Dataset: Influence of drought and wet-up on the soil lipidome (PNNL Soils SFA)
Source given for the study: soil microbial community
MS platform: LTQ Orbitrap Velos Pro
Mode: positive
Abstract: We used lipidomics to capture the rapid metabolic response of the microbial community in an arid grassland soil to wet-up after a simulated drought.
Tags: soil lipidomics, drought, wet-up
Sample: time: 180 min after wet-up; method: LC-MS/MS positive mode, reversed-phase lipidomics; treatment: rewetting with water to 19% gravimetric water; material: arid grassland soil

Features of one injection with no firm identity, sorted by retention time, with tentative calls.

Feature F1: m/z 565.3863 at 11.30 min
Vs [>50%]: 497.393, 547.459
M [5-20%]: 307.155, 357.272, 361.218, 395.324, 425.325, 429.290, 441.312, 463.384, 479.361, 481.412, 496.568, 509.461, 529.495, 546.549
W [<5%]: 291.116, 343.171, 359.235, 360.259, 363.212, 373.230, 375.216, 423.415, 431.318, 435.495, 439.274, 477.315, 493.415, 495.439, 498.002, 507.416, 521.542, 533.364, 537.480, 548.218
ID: Ion formula C36H53O5+; adduct and structure open. This scan alone may not settle the call. Some main peaks are unassigned, so the spectrum may be mixed.

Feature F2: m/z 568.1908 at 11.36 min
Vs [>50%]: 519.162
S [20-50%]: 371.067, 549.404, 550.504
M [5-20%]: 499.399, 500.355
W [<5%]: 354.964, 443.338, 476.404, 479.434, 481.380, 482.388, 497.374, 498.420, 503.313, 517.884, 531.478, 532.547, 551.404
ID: Likely siloxane background ion. This scan alone may not settle the call. (p = 0.93)

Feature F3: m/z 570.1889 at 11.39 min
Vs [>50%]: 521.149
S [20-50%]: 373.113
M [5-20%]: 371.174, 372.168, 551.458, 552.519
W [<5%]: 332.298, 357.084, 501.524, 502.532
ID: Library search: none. Tentative formulas, best first: C28H32N3O8S+, score 0.09.

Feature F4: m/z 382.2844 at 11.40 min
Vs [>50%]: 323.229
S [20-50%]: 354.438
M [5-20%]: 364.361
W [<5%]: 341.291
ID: Tentative composition C24H36N3O+. This scan alone may not settle the call. Some main peaks are unassigned, so the spectrum may be mixed.

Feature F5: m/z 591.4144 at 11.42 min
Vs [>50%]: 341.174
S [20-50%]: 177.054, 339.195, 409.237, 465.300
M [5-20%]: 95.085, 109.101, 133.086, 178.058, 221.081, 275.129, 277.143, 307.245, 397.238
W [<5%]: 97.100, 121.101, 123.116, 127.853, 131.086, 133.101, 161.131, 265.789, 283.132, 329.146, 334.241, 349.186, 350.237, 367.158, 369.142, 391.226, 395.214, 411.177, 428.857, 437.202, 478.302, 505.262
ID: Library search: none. Tentative formulas, best first: C37H55N2O4+, score 0.20. Small ions: 133.086 C6H13O3+, 109.101 C8H13+, 95.085 C7H11+.

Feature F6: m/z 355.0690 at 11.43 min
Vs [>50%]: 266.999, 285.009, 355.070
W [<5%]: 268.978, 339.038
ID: Likely siloxane background ion. (p = 0.95)

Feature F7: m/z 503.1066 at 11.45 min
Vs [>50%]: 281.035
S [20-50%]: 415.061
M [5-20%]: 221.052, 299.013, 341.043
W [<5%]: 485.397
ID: Likely siloxane background ion. This scan alone may not settle the call. (p = 0.93)

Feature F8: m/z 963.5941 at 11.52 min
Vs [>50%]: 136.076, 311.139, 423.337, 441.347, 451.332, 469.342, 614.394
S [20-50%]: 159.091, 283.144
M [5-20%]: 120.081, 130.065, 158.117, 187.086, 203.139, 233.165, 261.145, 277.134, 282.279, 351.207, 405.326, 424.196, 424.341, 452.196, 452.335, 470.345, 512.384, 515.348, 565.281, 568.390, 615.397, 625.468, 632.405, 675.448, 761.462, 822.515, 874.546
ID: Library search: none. No formula scored well. Small ions: 159.091 C10H11N2+, 158.117 C8H16NO2+, 136.076 C8H10NO+, 130.065 C9H8N+, 120.081 C8H10N+. Commonly read as 159.091 (tryptophan immonium), 136.076 (tyrosine immonium), though other structures fit.

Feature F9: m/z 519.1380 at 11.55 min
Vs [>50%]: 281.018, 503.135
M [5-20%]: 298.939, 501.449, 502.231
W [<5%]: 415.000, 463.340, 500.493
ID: Likely siloxane background ion. This scan alone may not settle the call. (p = 0.93)

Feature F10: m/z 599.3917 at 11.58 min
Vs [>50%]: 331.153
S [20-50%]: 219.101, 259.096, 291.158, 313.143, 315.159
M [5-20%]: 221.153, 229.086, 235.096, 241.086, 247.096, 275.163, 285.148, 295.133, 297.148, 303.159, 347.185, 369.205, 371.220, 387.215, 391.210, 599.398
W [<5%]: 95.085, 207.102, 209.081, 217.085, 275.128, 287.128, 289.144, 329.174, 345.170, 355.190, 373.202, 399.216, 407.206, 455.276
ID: Tentative composition C36H55O7+. This ion alone may not settle the call. (p = 0.64).
Fragment ions: m/z 599.398 C36H55O7+ precursor; m/z 407.206 C22H31O7+ (C14H24 lost); m/z 391.210 C22H31O6+; m/z 387.215 C23H31O5+; m/z 371.220 C23H31O4+; m/z 369.205 C23H29O4+; m/z 347.185 C20H27O5+; m/z 345.170 C20H25O5+; m/z 331.153 C19H23O5+; m/z 329.174 C20H25O4+; m/z 315.159 C19H23O4+; m/z 313.143 C19H21O4+; m/z 303.159 C18H23O4+; m/z 297.148 C19H21O3+; m/z 295.133 C19H19O3+; m/z 291.158 C17H23O4+; m/z 287.128 C17H19O4+; m/z 285.148 C18H21O3+; m/z 275.163 C17H23O3+; m/z 275.128 C16H19O4+; m/z 259.096 C15H15O4+; m/z 247.096 C14H15O4+; m/z 241.086 C15H13O3+; m/z 235.096 C13H15O4+; m/z 229.086 C14H13O3+; m/z 221.153 C14H21O2+; m/z 219.101 C13H15O3+

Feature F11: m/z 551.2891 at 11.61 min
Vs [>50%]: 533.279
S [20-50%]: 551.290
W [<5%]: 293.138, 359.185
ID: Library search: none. Tentative formulas, best first: C33H44O5P+, score 0.26. Neutral losses: H2O to 533.279.

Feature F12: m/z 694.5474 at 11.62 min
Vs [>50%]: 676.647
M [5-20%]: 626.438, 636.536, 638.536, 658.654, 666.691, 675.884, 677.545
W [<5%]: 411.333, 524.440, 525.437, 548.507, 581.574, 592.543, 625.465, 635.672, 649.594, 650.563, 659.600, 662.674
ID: Likely inorganic or metal-containing ion. (p = 0.65)

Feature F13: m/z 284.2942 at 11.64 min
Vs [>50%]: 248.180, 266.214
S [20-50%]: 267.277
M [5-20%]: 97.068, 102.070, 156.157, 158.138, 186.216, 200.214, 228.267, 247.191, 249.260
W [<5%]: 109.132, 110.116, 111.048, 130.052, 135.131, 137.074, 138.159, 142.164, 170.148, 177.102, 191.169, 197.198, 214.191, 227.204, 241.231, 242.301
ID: Tentative composition C18H38NO+. Some main peaks are unassigned, so the spectrum may be mixed.

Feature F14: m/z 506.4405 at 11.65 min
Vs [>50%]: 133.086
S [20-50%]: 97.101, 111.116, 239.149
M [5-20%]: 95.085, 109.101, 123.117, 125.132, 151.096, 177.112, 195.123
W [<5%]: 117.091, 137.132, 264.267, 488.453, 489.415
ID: Tentatively CCCCCCCCC=CCCCCCCCCOCCOCCOCCOCCOCCO or a related isomer (C28H56O6, [M+NH4]+). (p = 0.66).
Chance of each structure for C28H56O6 [M+NH4]+: CCCCCCCCC=CCCCCCCCCOCCOCCOCCOCCOCCO: 66%; none of these: 34%
Fragment ions: m/z 264.267 C18H34N+; m/z 239.149 C10H23O6+; m/z 195.123 C8H19O5+; m/z 151.096 C6H15O4+; m/z 125.132 C9H17+; m/z 123.117 C9H15+; m/z 111.116 C8H15+; m/z 109.101 C8H13+; m/z 97.101 C7H13+; m/z 95.085 C7H11+

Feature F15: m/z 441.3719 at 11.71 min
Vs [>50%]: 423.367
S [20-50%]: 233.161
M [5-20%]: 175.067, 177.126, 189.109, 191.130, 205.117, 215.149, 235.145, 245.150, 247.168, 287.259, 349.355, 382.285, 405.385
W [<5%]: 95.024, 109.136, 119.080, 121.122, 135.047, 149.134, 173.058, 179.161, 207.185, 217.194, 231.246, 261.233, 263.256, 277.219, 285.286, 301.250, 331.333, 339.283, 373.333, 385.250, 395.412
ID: Tentative composition C30H49O2+.

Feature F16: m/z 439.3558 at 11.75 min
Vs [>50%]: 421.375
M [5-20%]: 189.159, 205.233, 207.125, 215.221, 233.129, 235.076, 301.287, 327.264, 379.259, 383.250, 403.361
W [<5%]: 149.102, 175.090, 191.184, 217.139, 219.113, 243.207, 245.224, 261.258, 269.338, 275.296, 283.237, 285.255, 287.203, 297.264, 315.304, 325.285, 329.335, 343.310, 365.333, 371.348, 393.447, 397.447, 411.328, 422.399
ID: Tentative composition C30H47O2+. Some main peaks are unassigned, so the spectrum may be mixed.
